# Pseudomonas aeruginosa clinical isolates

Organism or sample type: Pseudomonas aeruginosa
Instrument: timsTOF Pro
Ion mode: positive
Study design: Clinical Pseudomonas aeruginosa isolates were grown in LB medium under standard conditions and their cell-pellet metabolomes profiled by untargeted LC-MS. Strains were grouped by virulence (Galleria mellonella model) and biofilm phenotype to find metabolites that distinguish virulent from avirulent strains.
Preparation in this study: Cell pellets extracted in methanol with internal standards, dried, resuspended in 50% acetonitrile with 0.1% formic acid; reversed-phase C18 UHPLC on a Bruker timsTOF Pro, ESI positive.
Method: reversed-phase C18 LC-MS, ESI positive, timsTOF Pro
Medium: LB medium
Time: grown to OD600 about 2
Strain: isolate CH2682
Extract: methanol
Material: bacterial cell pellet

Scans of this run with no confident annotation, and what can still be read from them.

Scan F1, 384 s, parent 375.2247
- {69.070, 11.2} <C5H9+>
- {70.065, 15.0} <C4H8N+>
- {72.080, 56.8} <C4H10N+>
- {84.044, 19.2} <C4H6NO+>
- {84.081, 16.4} <C5H10N+>
- {86.096, 100.0} <C5H12N+>
- {102.055, 13.8} <C4H8NO2+>
- {129.102, 17.5} <C6H13N2O+>
- {171.113, 14.5} <C8H15N2O2+>
- {217.082, 14.4} <C8H13N2O5+>
-> Likely formula C16H30N4O6 ([M+H]+, ion C16H31N4O6+).

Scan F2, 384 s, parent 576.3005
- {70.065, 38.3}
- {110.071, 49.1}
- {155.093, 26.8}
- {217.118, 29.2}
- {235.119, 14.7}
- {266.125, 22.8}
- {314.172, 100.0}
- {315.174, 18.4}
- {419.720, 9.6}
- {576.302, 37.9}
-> Small ions: 155.093 C6H11N4O+, 110.071 C5H8N3+, 70.065 C4H8N+. Possible markers: 110.071 (histidine immonium), 70.065 (proline immonium). No formula scored well. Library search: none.

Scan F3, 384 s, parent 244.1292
- {69.070, 11.7} <C5H9+>
- {70.065, 100.0} <C4H8N+>
- {72.080, 12.0} <C4H10N+>
- {84.044, 16.5} <C4H6NO+>
- {84.080, 48.0} <C5H10N+>
- {86.096, 34.9} <C5H12N+>
- {87.099, 12.4}
- {120.082, 13.8}
- {129.104, 23.1}
- {198.132, 11.3}
-> [M+H]+ of C10H17N3O4; a weak lead is Pro-Gln, NC(=O)CCC(NC(=O)C1CCCN1)C(=O)O or something close to it.
Chance of each structure for C10H17N3O4 [M+H]+: Pro-Gln, NC(=O)CCC(NC(=O)C1CCCN1)C(=O)O (0.51); something else (0.49)

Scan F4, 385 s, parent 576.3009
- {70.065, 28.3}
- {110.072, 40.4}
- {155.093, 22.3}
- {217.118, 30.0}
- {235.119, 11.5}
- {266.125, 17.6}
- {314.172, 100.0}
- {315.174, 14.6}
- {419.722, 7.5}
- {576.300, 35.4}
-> Small ions: 155.093 C6H11N4O+, 110.072 C5H8N3+, 70.065 C4H8N+. Possible markers: 110.072 (histidine immonium), 70.065 (proline immonium). No formula scored well. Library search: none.

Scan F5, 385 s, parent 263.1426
- {70.065, 56.7} <C4H8N+>
- {84.081, 10.2} <C5H10N+>
- {86.096, 100.0} <C5H12N+>
- {87.100, 3.9}
- {129.102, 4.6} <C6H13N2O+>
- {130.086, 3.2}
- {147.113, 7.8} <C6H15N2O2+>
- {150.058, 3.6}
- {157.134, 9.6} <C8H17N2O+>
- {244.166, 10.8}
-> [M+H]+ of C11H22N2O3S; a weak lead is Leu-met, CSCCC(NC(=O)C(N)CC(C)C)C(=O)O or something close to it.

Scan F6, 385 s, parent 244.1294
- {70.065, 100.0} <C4H8N+>
- {72.080, 9.6} <C4H10N+>
- {84.045, 18.8} <C4H6NO+>
- {84.081, 69.6} <C5H10N+>
- {86.096, 74.8} <C5H12N+>
- {87.099, 17.4}
- {110.072, 15.1}
- {120.081, 21.1} <C8H10N+>
- {129.103, 39.8} <C6H13N2O+>
- {198.130, 18.8}
-> [M+H]+ of C10H17N3O4; a weak lead is Pro-Gln, NC(=O)CCC(NC(=O)C1CCCN1)C(=O)O or something close to it. Class: Carboxylic acids and derivatives.
Chance of each structure for C10H17N3O4 [M+H]+: Pro-Gln, NC(=O)CCC(NC(=O)C1CCCN1)C(=O)O (0.51); something else (0.49)

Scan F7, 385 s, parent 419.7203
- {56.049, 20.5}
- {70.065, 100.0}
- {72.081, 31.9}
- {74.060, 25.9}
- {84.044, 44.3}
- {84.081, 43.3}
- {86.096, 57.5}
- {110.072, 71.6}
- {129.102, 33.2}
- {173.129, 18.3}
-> Small ions: 129.102 C6H13N2O+, 86.096 C5H12N+, 84.081 C5H10N+, 84.044 C4H6NO+, 74.060 C3H8NO+, 72.081 C4H10N+, 70.065 C4H8N+, 56.049 C3H6N+. Possible markers: 86.096 (leucine or isoleucine immonium), 84.081 (lysine or pipecolate immonium), 84.044 (glutamate or glutamine fragment). No formula scored well. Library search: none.

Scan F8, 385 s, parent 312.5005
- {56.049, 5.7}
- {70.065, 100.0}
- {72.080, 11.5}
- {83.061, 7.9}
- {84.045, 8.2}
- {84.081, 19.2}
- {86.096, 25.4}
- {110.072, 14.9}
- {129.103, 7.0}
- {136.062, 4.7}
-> Small ions: 86.096 C5H12N+, 84.081 C5H10N+, 84.045 C4H6NO+, 83.061 C4H7N2+, 72.080 C4H10N+, 70.065 C4H8N+, 56.049 C3H6N+. Possible markers: 86.096 (leucine or isoleucine immonium), 84.081 (lysine or pipecolate immonium), 70.065 (proline immonium). No formula scored well. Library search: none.

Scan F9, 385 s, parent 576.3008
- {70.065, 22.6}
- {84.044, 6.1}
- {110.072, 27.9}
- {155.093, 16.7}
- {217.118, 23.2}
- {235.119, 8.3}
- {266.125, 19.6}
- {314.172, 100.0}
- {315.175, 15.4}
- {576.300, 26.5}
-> Small ions: 155.093 C6H11N4O+, 110.072 C5H8N3+, 84.044 C4H6NO+, 70.065 C4H8N+. Possible markers: 110.072 (histidine immonium), 70.065 (proline immonium). No formula scored well. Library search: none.

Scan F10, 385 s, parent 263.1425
- {70.065, 57.6} <C4H8N+>
- {84.081, 7.9} <C5H10N+>
- {86.096, 100.0} <C5H12N+>
- {87.100, 6.1}
- {129.103, 3.7}
- {130.086, 4.0} <C6H12NO2+>
- {147.113, 9.0} <C6H15N2O2+>
- {150.059, 4.4} <C5H12NO2S+>
- {157.134, 13.2} <C8H17N2O+>
- {244.166, 9.3}
-> Likely formula C11H22N2O3S ([M+H]+, ion C11H23N2O3S+). Class: Carboxylic acids and derivatives.
Chance of each structure for C11H22N2O3S [M+H]+: Leu-met, CSCCC(NC(=O)C(N)CC(C)C)C(=O)O (0.17); H-Ile-Met-OH, CCC(C)C(N)C(=O)NC(CCSC)C(=O)O (0.07); something else (0.76)

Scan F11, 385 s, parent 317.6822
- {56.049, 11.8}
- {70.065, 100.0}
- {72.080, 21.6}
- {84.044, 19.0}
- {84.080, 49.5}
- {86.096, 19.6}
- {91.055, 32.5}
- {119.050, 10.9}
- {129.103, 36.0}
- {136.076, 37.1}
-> Small ions: 91.055 C7H7+, 86.096 C5H12N+, 84.080 C5H10N+, 84.044 C4H6NO+, 72.080 C4H10N+, 70.065 C4H8N+, 56.049 C3H6N+. Possible markers: 91.055 (benzyl or tropylium), 86.096 (leucine or isoleucine immonium), 84.080 (lysine or pipecolate immonium). No formula scored well. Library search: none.

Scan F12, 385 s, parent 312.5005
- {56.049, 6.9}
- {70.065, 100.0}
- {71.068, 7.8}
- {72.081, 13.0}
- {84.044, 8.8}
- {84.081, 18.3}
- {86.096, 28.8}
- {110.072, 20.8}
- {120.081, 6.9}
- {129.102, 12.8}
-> Small ions: 84.081 C5H10N+, 84.044 C4H6NO+, 72.081 C4H10N+, 70.065 C4H8N+, 56.049 C3H6N+. Possible markers: 84.081 (lysine or pipecolate immonium), 70.065 (proline immonium). No formula scored well. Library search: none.

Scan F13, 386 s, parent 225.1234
- {70.065, 53.5} <C4H8N+>
- {81.047, 12.7}
- {83.060, 17.5} <C4H7N2+>
- {84.044, 43.9} <C4H6NO+>
- {86.096, 100.0} <C5H12N+>
- {91.054, 22.6} <C7H7+>
- {110.072, 33.5}
- {116.071, 13.7} <C5H10NO2+>
- {136.076, 36.4} <C8H10NO+ loss of C3H7NO2>
- {170.156, 15.0}
-> Best ion formula, uncertain: C11H17N2O3+.

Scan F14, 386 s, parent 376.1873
- {70.065, 100.0} <C4H8N+>
- {72.080, 8.0} <C4H10N+>
- {84.081, 4.8} <C5H10N+>
- {86.096, 8.6} <C5H12N+>
- {91.055, 6.1} <C7H7+>
- {116.071, 19.9} <C5H10NO2+>
- {136.076, 24.4} <C8H10NO+>
- {233.129, 41.9} <C13H17N2O2+>
- {234.132, 6.4}
- {279.134, 5.7} <C14H19N2O4+ loss of C5H7NO>
-> Likely formula C19H25N3O5 ([M+H]+, ion C19H26N3O5+). This scan alone may not settle the call.
Chance of each structure for C19H25N3O5 [M+H]+: Pro-Tyr-Pro, O=C(NC(Cc1ccc(O)cc1)C(=O)N1CCCC1C(=O)O)C1CCCN1 (0.42); Tyr-Pro-Pro, NC(Cc1ccc(O)cc1)C(=O)N1CCCC1C(=O)N1CCCC1C(=O)O (0.05); something else (0.53)

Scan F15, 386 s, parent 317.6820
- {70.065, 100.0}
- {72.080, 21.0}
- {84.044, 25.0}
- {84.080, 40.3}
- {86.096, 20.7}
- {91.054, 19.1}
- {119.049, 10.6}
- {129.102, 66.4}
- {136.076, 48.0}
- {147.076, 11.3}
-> Small ions: 91.054 C7H7+, 86.096 C5H12N+, 84.080 C5H10N+, 84.044 C4H6NO+, 72.080 C4H10N+, 70.065 C4H8N+. Possible markers: 91.054 (benzyl or tropylium), 86.096 (leucine or isoleucine immonium), 84.080 (lysine or pipecolate immonium). No formula scored well. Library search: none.

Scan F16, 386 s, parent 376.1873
- {70.065, 100.0} <C4H8N+>
- {72.080, 9.2} <C4H10N+>
- {86.097, 5.9} <C5H12N+>
- {91.055, 5.2} <C7H7+>
- {116.071, 23.3} <C5H10NO2+>
- {136.076, 21.6} <C8H10NO+>
- {233.129, 36.2} <C13H17N2O2+>
- {234.132, 4.9}
- {261.125, 4.6} <C14H17N2O3+>
- {279.135, 5.6} <C14H19N2O4+ loss of C5H7NO>
-> Likely formula C19H25N3O5 ([M+H]+, ion C19H26N3O5+). This scan alone may not settle the call.
Chance of each structure for C19H25N3O5 [M+H]+: Pro-Tyr-Pro, O=C(NC(Cc1ccc(O)cc1)C(=O)N1CCCC1C(=O)O)C1CCCN1 (0.42); Tyr-Pro-Pro, NC(Cc1ccc(O)cc1)C(=O)N1CCCC1C(=O)N1CCCC1C(=O)O (0.05); something else (0.53)

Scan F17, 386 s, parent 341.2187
- {70.065, 100.0} <C4H8N+>
- {72.080, 15.0}
- {84.081, 20.8} <C5H10N+>
- {86.096, 19.4} <C5H12N+>
- {110.072, 19.0} <C5H8N3+>
- {129.103, 12.9} <C6H13N2O+>
- {130.086, 7.3} <C6H12NO2+>
- {147.113, 10.4} <C6H15N2O2+>
- {235.084, 8.4}
- {244.165, 9.2}
-> [M+H]+ of C16H28N4O4; a weak lead is prolylprolyllysine, NCCCCC(NC(=O)C1CCCN1C(=O)C1CCCN1)C(=O)O or something close to it. Class: Polypeptides.
Chance of each structure for C16H28N4O4 [M+H]+: prolylprolyllysine, NCCCCC(NC(=O)C1CCCN1C(=O)C1CCCN1)C(=O)O (0.67); something else (0.33)

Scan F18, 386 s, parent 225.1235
- {69.070, 26.1} <C5H9+>
- {70.065, 100.0} <C4H8N+>
- {83.060, 36.1} <C4H7N2+>
- {84.044, 79.0} <C4H6NO+>
- {84.081, 21.9} <C5H10N+>
- {86.096, 87.0} <C5H12N+>
- {110.071, 23.1}
- {120.084, 22.0}
- {136.076, 46.8} <C8H10NO+ loss of C3H7NO2>
- {170.154, 28.4}
-> Best ion formula, uncertain: C11H17N2O3+.

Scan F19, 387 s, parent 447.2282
- {70.065, 100.0} <C4H8N+>
- {71.068, 10.4}
- {72.080, 9.1} <C4H10N+>
- {86.096, 18.3} <C5H12N+>
- {110.071, 39.4} <C5H8N3+>
- {147.077, 6.4} <C5H11N2O3+>
- {183.150, 23.0} <C10H19N2O+>
- {211.145, 7.6} <C11H19N2O2+>
- {244.129, 10.2} <C10H18N3O4+>
- {245.133, 11.7}
-> Best ion formula, uncertain: C19H35N4O6S+.

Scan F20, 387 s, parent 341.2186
- {70.065, 100.0} <C4H8N+>
- {72.080, 9.7} <C4H10N+>
- {84.044, 8.4} <C4H6NO+>
- {84.080, 20.7} <C5H10N+>
- {86.096, 12.4} <C5H12N+>
- {110.072, 17.1} <C5H8N3+>
- {129.103, 9.7} <C6H13N2O+>
- {165.079, 7.9}
- {235.081, 8.2}
- {244.165, 13.3} <C11H22N3O3+ loss of C5H7NO>
-> [M+H]+ of C16H28N4O4; a weak lead is prolylprolyllysine, NCCCCC(NC(=O)C1CCCN1C(=O)C1CCCN1)C(=O)O or something close to it.

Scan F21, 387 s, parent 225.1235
- {69.070, 11.6} <C5H9+>
- {70.065, 43.1} <C4H8N+>
- {84.043, 39.2}
- {84.081, 16.3} <C5H10N+>
- {86.096, 34.6} <C5H12N+>
- {91.055, 19.6} <C7H7+>
- {110.073, 28.4}
- {136.076, 100.0} <C8H10NO+ loss of C3H7NO2>
- {165.055, 12.5} <C9H9O3+ loss of C2H8N2>
- {209.128, 14.8}
-> Likely formula C11H16N2O3 ([M+H]+, ion C11H17N2O3+). Class: Carboxylic acids and derivatives.
Chance of each structure for C11H16N2O3 [M+H]+: 2-aminoethyl (2S)-2-amino-3-(4-hydroxyphenyl)propanoate, NCCOC(=O)C(N)Cc1ccc(O)cc1 (in silico) (0.11); something else (0.89)

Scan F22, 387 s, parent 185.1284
- {55.054, 17.3} <C4H7+>
- {56.049, 19.8} <C3H6N+>
- {72.081, 33.2} <C4H10N+>
- {83.059, 25.3}
- {84.080, 13.7} <C5H10N+>
- {86.096, 17.1} <C5H12N+ loss of C4H5NO2>
- {93.047, 14.0}
- {110.072, 100.0}
- {115.057, 12.6}
- {164.120, 10.2}
-> Best ion formula, uncertain: C9H17N2O2+.

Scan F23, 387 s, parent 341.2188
- {70.065, 100.0} <C4H8N+>
- {84.044, 14.7} <C4H6NO+>
- {84.080, 14.2} <C5H10N+>
- {86.096, 14.8} <C5H12N+>
- {110.072, 15.2} <C5H8N3+>
- {129.103, 15.0} <C6H13N2O+>
- {235.083, 16.9}
- {244.165, 9.4} <C11H22N3O3+ loss of C5H7NO>
- {304.104, 8.0}
- {341.217, 6.7} <C16H29N4O4+ (precursor)>
-> [M+H]+ of C16H28N4O4; a weak lead is prolylprolyllysine, NCCCCC(NC(=O)C1CCCN1C(=O)C1CCCN1)C(=O)O or something close to it.

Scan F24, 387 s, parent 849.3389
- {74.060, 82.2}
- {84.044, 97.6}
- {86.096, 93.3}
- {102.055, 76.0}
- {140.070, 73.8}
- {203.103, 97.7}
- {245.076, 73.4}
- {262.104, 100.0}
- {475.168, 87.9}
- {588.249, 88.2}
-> Small ions: 102.055 C4H8NO2+, 86.096 C5H12N+, 84.044 C4H6NO+, 74.060 C3H8NO+. Possible markers: 86.096 (leucine or isoleucine immonium), 84.044 (glutamate or glutamine fragment). No formula scored well. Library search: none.

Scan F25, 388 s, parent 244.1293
- {56.049, 16.1} <C3H6N+>
- {69.069, 23.9}
- {70.065, 67.8} <C4H8N+>
- {84.045, 17.1} <C4H6NO+>
- {84.081, 72.9} <C5H10N+>
- {85.049, 14.7}
- {86.096, 100.0} <C5H12N+>
- {87.099, 16.3}
- {120.081, 12.6} <C8H10N+>
- {129.102, 50.3} <C6H13N2O+>
-> [M+H]+ of C10H17N3O4; a weak lead is Pro-Gln, NC(=O)CCC(NC(=O)C1CCCN1)C(=O)O or something close to it. Class: Carboxylic acids and derivatives.
Chance of each structure for C10H17N3O4 [M+H]+: Pro-Gln, NC(=O)CCC(NC(=O)C1CCCN1)C(=O)O (0.51); something else (0.49)

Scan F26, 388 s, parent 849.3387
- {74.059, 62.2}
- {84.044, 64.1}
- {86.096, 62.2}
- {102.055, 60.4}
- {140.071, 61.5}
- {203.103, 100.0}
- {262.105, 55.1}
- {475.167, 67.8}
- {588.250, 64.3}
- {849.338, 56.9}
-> Small ions: 140.071 C7H10NO2+, 102.055 C4H8NO2+, 86.096 C5H12N+, 84.044 C4H6NO+, 74.059 C3H8NO+. Possible markers: 86.096 (leucine or isoleucine immonium), 84.044 (glutamate or glutamine fragment). No formula scored well. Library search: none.

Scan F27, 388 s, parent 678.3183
- {70.065, 38.1} <C4H8N+>
- {110.072, 27.4} <C5H8N3+>
- {165.077, 25.1} <C7H9N4O+>
- {189.077, 26.0} <C9H9N4O+>
- {190.061, 63.4} <C9H8N3O2+>
- {217.072, 26.9} <C10H9N4O2+>
- {235.083, 100.0} <C10H11N4O3+>
- {244.129, 81.2} <C10H18N3O4+>
- {435.199, 43.0}
- {678.318, 49.8} <C29H44N9O10+ (precursor)>
-> Best ion formula, uncertain: C29H44N9O10+.

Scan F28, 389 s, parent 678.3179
- {70.065, 32.8} <C4H8N+>
- {189.077, 20.7} <C9H9N4O+>
- {190.061, 57.7} <C9H8N3O2+>
- {217.072, 25.8}
- {235.082, 100.0}
- {244.129, 70.4} <C10H18N3O4+>
- {322.114, 25.0}
- {417.187, 27.2}
- {435.198, 49.0}
- {678.318, 59.7} <C29H44N9O10+ (precursor)>
-> Best ion formula, uncertain: C29H44N9O10+.

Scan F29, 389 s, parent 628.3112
- {56.049, 26.9} <C3H6N+>
- {70.065, 72.9} <C4H8N+>
- {84.080, 20.7} <C5H10N+>
- {104.053, 51.5} <C4H10NS+>
- {130.086, 12.3} <C6H12NO2+>
- {147.113, 15.2} <C6H15N2O2+>
- {244.166, 83.0} <C11H22N3O3+>
- {245.170, 9.0}
- {314.117, 15.0}
- {628.310, 100.0} <C27H46N7O8S+ (precursor)>
-> Likely formula C27H45N7O8S ([M+H]+, ion C27H46N7O8S+). Class: Polypeptides.
Chance of each structure for C27H45N7O8S [M+H]+: CSCCC(NC(=O)C(C)NC(=O)C1CCC(=O)N1)C(=O)NC(C)C(=O)N1CCCC1C(=O)NC(CCCCN)C(=O)O (in silico) (0.14); something else (0.86)

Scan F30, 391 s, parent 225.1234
- {56.049, 14.7} <C3H6N+>
- {70.065, 21.5} <C4H8N+>
- {84.044, 93.9} <C4H6NO+>
- {84.079, 17.1}
- {86.096, 100.0} <C5H12N+>
- {87.099, 11.3}
- {124.084, 8.7}
- {129.104, 7.5}
- {136.076, 16.8} <C8H10NO+ loss of C3H7NO2>
- {199.112, 7.8}
-> Likely formula C11H16N2O3 ([M+H]+, ion C11H17N2O3+). Class: Carboxylic acids and derivatives.

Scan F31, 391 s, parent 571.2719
- {70.065, 100.0} <C4H8N+>
- {72.080, 76.2} <C4H10N+>
- {86.096, 19.6} <C5H12N+>
- {143.045, 15.3} <C5H7N2O3+>
- {185.055, 26.1} <C7H9N2O4+>
- {187.108, 93.1} <C8H15N2O3+>
- {188.111, 16.8}
- {227.103, 19.6} <C10H15N2O4+>
- {268.093, 17.7} <C11H14N3O5+>
- {286.104, 18.0} <C11H16N3O6+>
-> Likely formula C24H38N6O10 ([M+H]+, ion C24H39N6O10+).

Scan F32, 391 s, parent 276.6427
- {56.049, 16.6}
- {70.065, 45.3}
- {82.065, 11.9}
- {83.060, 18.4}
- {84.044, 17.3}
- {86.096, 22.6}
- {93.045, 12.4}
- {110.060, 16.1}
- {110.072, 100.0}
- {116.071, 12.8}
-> Small ions: 70.065 C4H8N+, 56.049 C3H6N+. Possible markers: 70.065 (proline immonium). No formula scored well. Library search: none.

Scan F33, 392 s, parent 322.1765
- {55.054, 9.5} <C4H7+>
- {70.065, 5.2} <C4H8N+>
- {72.081, 50.1} <C4H10N+>
- {84.081, 3.6}
- {103.055, 9.0} <C8H7+>
- {120.081, 100.0} <C8H10N+>
- {121.084, 8.4}
- {129.103, 3.9}
- {219.150, 7.3} <C13H19N2O+>
- {223.109, 12.2} <C11H15N2O3+ loss of C5H9NO>
-> [M+H]+ of C16H23N3O4; probably Val-Phe-Gly, CC(C)C(N)C(=O)NC(Cc1ccccc1)C(=O)NCC(=O)O or a near isomer. Class: Polypeptides.
Chance of each structure for C16H23N3O4 [M+H]+: Val-Phe-Gly, CC(C)C(N)C(=O)NC(Cc1ccccc1)C(=O)NCC(=O)O (0.73); something else (0.27)

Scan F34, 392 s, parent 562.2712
- {70.065, 24.0} <C4H8N+>
- {72.080, 78.2} <C4H10N+>
- {86.096, 100.0} <C5H12N+>
- {120.081, 18.3} <C8H10N+>
- {197.129, 35.3} <C10H17N2O2+>
- {215.140, 19.5} <C10H19N2O3+>
- {244.130, 15.9}
- {249.072, 49.8} <C8H13N2O7+>
- {296.197, 15.4} <C15H26N3O3+>
- {348.141, 30.1} <C13H22N3O8+>
-> Likely formula C23H39N5O11 ([M+H]+, ion C23H40N5O11+).
